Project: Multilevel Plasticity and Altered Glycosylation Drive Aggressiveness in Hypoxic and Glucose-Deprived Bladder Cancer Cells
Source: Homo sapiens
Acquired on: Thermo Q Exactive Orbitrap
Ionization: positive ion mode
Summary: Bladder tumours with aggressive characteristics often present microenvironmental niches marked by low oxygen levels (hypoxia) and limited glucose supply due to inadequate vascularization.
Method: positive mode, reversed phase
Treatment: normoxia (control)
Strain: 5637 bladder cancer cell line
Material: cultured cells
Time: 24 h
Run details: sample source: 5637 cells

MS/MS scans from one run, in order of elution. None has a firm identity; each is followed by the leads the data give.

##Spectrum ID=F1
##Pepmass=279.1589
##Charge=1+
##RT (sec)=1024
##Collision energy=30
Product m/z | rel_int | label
57.0707 | 8 | C4H9+
84.9604 | 1 | 
121.0287 | 2 | 
149.0234 | 100 | C8H5O3+
150.0266 | 4 | 
Assignment: Tentatively Dibutyl phthalate, CCCCOC(=O)c1ccccc1C(=O)OCCCC or a related isomer (C16H22O4, [M+H]+). Class: Benzene and substituted derivatives. Estimated probability 0.68.
Ranked candidates for C16H22O4 [M+H]+: Dibutyl phthalate, CCCCOC(=O)c1ccccc1C(=O)OCCCC (0.68); Diisobutyl phthalate, CC(C)COC(=O)c1ccccc1C(=O)OCC(C)C (0.09); not listed (0.23)

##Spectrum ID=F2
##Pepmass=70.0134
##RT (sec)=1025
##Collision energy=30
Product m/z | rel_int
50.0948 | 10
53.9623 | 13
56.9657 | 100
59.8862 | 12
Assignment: Reads as inorganic or metal-containing ion. Estimated probability 0.80.

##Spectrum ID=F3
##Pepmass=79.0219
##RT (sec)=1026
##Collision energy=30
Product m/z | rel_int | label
56.9657 | 25 | 
58.5055 | 2 | 
60.9873 | 2 | 
61.0115 | 30 | C2H5S+ (loss of H2O)
62.0193 | 7 | 
62.9908 | 3 | 
63.9986 | 96 | 
67.5106 | 3 | 
79.0219 | 100 | C2H7OS+ precursor
Assignment: Tentative composition C2H7OS+. Estimated probability 0.90.
Ranked candidates for C2H6OS [M+H]+: Dimethyl sulfoxide, C[S+](C)[O-] (0.40); 2-Mercaptoethanol, OCCS (0.04); not listed (0.56)
